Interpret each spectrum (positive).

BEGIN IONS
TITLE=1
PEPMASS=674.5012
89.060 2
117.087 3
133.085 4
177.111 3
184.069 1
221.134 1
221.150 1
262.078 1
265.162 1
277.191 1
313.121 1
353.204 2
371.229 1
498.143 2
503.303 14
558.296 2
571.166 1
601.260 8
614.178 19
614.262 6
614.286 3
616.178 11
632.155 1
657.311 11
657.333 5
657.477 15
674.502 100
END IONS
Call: Tentative composition C33H72NO12+. The call may need more than this one scan. Observed at 75 s.

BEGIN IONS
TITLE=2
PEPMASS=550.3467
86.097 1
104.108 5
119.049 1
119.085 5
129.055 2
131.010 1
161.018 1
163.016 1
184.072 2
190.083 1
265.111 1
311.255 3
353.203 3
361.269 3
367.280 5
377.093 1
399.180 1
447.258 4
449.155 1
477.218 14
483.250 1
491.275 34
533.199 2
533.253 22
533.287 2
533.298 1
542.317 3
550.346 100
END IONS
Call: Precursor loses C3H9N to 491.275. Fragments with one fitting formula: 104.108 C5H14NO+. No confident formula. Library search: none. Observed at 77 s.

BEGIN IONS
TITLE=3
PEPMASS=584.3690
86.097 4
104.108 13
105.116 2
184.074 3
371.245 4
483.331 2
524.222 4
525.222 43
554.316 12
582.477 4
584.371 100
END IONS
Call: Fragments with one fitting formula: 104.108 C5H14NO+, 86.097 C5H12N+. No confident formula. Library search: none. Observed at 78 s.

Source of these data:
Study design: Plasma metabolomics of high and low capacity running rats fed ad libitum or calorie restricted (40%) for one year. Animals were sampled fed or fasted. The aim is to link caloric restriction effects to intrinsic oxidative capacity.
Sample: method: reversed phase LC-QTOF; run type: pooled QC
Data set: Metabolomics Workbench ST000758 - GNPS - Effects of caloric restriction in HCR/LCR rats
